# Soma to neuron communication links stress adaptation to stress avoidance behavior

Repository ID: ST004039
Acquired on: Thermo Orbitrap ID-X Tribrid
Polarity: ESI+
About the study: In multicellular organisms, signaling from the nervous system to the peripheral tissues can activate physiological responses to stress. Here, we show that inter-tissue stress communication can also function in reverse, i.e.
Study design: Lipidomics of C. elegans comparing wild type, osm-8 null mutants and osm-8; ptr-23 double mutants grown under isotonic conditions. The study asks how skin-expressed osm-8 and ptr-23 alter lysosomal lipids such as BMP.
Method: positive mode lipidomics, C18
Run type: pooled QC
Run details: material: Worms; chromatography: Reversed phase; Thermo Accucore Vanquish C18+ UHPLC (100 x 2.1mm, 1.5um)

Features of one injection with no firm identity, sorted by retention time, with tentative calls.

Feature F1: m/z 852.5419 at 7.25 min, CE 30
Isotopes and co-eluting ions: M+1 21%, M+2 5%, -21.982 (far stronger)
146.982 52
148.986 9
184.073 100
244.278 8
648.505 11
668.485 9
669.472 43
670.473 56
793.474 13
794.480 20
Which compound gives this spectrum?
Ion formula probably C48H78NNaO8P+. The selected precursor is its M+2 isotope peak.

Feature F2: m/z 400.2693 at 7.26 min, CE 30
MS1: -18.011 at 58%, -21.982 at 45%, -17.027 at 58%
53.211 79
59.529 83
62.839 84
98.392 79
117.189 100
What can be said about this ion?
Ion formula probably C21H38NO6+. A better scan would help confirm this. Some main peaks are unassigned, so the spectrum may be mixed.

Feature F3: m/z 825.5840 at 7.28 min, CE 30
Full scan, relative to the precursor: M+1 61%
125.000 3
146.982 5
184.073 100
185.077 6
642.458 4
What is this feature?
Probably PC 38:5;O, C46H82NO9P, as [M+H]+. The selected precursor is its M+1 isotope peak.

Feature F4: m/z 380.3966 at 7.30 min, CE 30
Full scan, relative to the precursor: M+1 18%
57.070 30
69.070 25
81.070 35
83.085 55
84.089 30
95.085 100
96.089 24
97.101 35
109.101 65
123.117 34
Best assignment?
Composition C26H51O+; not identified further. The selected precursor is its M+1 isotope peak.

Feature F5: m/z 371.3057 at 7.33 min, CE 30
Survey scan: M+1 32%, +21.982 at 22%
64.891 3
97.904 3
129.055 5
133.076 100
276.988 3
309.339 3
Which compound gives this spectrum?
Ion formula probably C24H39N2O+. A better scan would help confirm this.
Peak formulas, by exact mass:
- 133.076 C8H9N2+

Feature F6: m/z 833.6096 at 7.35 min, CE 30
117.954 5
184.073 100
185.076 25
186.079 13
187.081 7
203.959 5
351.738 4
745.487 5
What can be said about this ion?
Tentatively the lipid PS 39:1 (C45H86NO10P, [M+H]+). The selected precursor is its M+1 isotope peak. The spectrum may be mixed.

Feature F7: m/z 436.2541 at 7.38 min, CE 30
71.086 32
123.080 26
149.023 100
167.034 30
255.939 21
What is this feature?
Low-mass fragments fit 123.080 C8H11O+, 71.086 C5H11+. No confident formula. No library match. The spectrum may be mixed.

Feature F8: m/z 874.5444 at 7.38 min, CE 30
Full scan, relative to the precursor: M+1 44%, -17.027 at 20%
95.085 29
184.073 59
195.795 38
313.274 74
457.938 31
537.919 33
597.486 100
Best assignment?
Ion formula probably C45H81NO13P+.
Peak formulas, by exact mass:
- 95.085 C7H11+
- 184.073 C5H15NO4P+
- 597.486 C39H65O4+

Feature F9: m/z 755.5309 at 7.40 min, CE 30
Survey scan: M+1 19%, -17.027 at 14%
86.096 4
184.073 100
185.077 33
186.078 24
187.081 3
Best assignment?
Ion formula probably C41H76N2O8P+. Another ion of the same compound would help confirm this.
Peak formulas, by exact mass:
- 184.073 C5H15NO4P+

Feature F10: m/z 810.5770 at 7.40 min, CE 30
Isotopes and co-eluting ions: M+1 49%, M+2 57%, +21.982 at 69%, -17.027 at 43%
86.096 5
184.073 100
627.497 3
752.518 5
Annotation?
Ion formula probably C42H83NO11P+. The selected precursor is its M+2 isotope peak.

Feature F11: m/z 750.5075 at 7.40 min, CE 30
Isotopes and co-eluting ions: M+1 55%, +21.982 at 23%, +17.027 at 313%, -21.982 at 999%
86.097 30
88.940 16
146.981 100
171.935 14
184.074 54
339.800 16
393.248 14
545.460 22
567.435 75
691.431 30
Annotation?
C40H74NNaO8P+; most likely C40H74NO8P as [M+Na]+. No structure assigned.

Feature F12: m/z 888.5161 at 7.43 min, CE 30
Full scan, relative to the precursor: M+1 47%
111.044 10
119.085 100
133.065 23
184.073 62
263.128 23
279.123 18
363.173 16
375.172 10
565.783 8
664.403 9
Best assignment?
Low-mass fragments fit 119.085 C9H11+, 111.044 C6H7O2+. No confident formula. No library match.

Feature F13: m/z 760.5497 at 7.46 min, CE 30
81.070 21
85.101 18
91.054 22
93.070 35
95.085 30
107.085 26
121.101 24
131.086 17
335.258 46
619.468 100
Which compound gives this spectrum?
Low-mass fragments fit 131.086 C10H11+, 121.101 C9H13+, 107.085 C8H11+, 95.085 C7H11+, 93.070 C7H9+, 91.054 C7H7+, 85.101 C6H13+, 81.070 C6H9+. No confident formula. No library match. The spectrum may be mixed.

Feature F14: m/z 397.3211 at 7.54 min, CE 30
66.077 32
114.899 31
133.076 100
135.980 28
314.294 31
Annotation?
Ion formula probably C26H41N2O+. A better scan would help confirm this. The spectrum may be mixed.

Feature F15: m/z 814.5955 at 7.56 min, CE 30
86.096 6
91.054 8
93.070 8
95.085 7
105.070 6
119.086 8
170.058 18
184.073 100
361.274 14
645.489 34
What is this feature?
Tentatively the lipid PS 39:1 (C45H86NO10P, [M+H-H2O]+). A better scan would help confirm this. The spectrum may be mixed.
Peak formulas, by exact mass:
- 86.096 C5H12N+
- 91.054 C7H7+
- 93.070 C7H9+
- 95.085 C7H11+
- 105.070 C8H9+
- 119.086 C9H11+
- 170.058 C4H13NO4P+
- 184.073 C5H15NO4P+
- 361.274 C23H37O3+

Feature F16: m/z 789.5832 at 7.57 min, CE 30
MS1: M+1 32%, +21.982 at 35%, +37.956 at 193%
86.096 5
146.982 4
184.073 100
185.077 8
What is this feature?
Tentatively the lipid PS O-37:2 (C43H82NO9P, [M+H]+). The selected precursor is its M+1 isotope peak.

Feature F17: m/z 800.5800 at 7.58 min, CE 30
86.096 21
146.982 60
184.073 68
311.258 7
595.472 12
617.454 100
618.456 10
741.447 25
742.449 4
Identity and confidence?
C44H83NO9P+; most likely C44H82NO9P as [M+H]+. No structure assigned. Class: Glycerophospholipids. The spectrum may be mixed.
Peak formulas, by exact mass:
- 86.096 C5H12N+
- 184.073 C5H15NO4P+
- 311.258 C19H35O3+
- 595.472 C35H66NO4P+•
- 617.454 C34H66O7P+

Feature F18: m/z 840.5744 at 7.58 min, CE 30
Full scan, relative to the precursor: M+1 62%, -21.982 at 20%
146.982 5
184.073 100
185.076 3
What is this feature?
Ion formula probably C46H83NO10P+. Class: Glycerophospholipids.
Ranked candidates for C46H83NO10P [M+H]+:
- CCCCCC=CCC1OC1CCCCCCCC(=O)OC(COC(=O)CCCCCCCCCCc1oc(CCC)c(C)c1C)COP(=O)(O)OCC[N+](C)(C)C, p=0.04
- CCCCCC=CCC1OC1CCCCCCCC(=O)OC(COC(=O)CCCCCCCCc1oc(CCCCC)c(C)c1C)COP(=O)(O)OCC[N+](C)(C)C, p=0.04
- CCCCCC=CCC1OC1CCCCCCCC(=O)OCC(COP(=O)(O)OCC[N+](C)(C)C)OC(=O)CCCCCCCCCCc1oc(CCC)c(C)c1C, p=0.04
- CCCCCC1OC1CC=CCCCCCCCC(=O)OCC(COP(=O)(O)OCC[N+](C)(C)C)OC(=O)CCCCCCCCCCc1oc(CCC)c(C)c1C, p=0.03
- not listed, p=0.85
Peak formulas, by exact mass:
- 184.073 C5H15NO4P+

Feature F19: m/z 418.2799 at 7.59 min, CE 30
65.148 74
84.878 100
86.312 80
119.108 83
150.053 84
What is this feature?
Ion formula probably C21H40NO7+. Another ion of the same compound would help confirm this. Some main peaks are unassigned, so the spectrum may be mixed. The spectrum may be mixed.

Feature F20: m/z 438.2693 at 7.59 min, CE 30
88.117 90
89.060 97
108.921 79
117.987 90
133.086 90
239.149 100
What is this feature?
Ion formula probably C20H40NO9+. Another ion of the same compound would help confirm this. The spectrum may be mixed.
Peak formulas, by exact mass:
- 89.060 C4H9O2+
- 133.086 C6H13O3+
- 239.149 C10H23O6+

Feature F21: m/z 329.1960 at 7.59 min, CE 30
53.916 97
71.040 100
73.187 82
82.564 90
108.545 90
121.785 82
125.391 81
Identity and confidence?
Ion formula probably C17H29O6+. Another ion of the same compound would help confirm this. Some main peaks are unassigned, so the spectrum may be mixed. The spectrum may be mixed.

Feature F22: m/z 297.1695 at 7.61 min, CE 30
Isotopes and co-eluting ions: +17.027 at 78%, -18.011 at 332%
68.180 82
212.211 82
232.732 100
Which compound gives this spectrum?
Ion formula probably C16H25O5+. Another ion of the same compound would help confirm this. Some main peaks are unassigned, so the spectrum may be mixed.

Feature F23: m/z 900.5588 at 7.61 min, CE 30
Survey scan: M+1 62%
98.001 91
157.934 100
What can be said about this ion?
Ion formula probably C47H83NO13P+. A better scan would help confirm this. Some main peaks are unassigned, so the spectrum may be mixed.

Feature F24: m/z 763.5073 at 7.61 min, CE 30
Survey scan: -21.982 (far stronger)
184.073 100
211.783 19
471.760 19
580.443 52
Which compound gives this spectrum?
Ion formula probably C41H74NNaO8P+. Class: Glycerophospholipids. The selected precursor is its M+1 isotope peak.

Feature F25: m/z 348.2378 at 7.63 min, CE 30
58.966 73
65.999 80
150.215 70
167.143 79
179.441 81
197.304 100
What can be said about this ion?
Ion formula probably C17H34NO6+. Another ion of the same compound would help confirm this. Some main peaks are unassigned, so the spectrum may be mixed. The spectrum may be mixed.

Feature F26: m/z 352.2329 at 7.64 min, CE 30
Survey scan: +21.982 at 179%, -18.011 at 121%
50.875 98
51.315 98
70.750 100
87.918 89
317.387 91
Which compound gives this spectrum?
Composition C16H34NO7+; not identified further. Another ion of the same compound would help confirm this. Some main peaks are unassigned, so the spectrum may be mixed.

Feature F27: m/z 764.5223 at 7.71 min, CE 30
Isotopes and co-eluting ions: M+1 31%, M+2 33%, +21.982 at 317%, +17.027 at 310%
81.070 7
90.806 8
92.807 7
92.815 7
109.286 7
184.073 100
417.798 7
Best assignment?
C43H75NO8P+; most likely C43H74NO8P as [M+H]+. No structure assigned. Class: Glycerophospholipids.
Peak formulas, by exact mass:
- 81.070 C6H9+
- 184.073 C5H15NO4P+

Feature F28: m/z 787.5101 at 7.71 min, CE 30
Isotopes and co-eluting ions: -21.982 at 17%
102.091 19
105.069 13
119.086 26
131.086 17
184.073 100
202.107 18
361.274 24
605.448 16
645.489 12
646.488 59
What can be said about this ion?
Composition C45H73NO8P+; not identified further. Class: Glycerophospholipids. The selected precursor is its M+1 isotope peak.

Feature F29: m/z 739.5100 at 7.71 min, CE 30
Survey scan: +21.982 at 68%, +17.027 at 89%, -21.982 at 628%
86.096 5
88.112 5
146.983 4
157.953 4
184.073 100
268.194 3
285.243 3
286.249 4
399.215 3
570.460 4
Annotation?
Tentatively CCC=CCC=CCC=CCC=CCC=CCCCC(=O)OC(COC(=O)CCCCCCCCCCCCC)COP(=O)(O)OCCN(C)C or a related isomer (C41H72NO8P, [M+H]+). Class: Glycerophospholipids. The selected precursor is its M+1 isotope peak.

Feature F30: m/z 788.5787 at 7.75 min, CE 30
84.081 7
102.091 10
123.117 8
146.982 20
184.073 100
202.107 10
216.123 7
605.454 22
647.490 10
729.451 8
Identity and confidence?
Tentatively the lipid PS O-37:2 (C43H82NO9P, [M+H]+). A better scan would help confirm this. The spectrum may be mixed.
Peak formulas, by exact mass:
- 84.081 C5H10N+
- 102.091 C5H12NO+
- 123.117 C9H15+
- 184.073 C5H15NO4P+
- 202.107 C9H16NO4+
- 216.123 C10H18NO4+
- 605.454 C33H66O7P+

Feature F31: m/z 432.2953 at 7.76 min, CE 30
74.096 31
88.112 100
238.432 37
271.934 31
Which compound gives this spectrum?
Ion formula probably C22H42NO7+. A better scan would help confirm this. The spectrum may be mixed.
Peak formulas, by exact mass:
- 74.096 C4H12N+
- 88.112 C5H14N+

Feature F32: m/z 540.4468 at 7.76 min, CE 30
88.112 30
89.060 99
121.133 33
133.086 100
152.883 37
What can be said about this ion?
Ion formula probably C28H62NO8+. The spectrum may be mixed.

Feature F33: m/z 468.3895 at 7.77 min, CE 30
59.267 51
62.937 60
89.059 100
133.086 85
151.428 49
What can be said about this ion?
Ion formula probably C24H54NO7+. A better scan would help confirm this. The spectrum may be mixed.
Ranked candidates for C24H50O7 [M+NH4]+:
- Hexaethylene glycol monododecyl ether, CCCCCCCCCCCCOCCOCCOCCOCCOCCOCCO, p=0.18
- not listed, p=0.82

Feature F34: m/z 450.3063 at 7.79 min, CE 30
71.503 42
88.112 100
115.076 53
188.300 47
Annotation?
Ion formula probably C22H44NO8+. Another ion of the same compound would help confirm this. The spectrum may be mixed.
Peak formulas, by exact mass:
- 88.112 C5H14N+
- 115.076 C6H11O2+
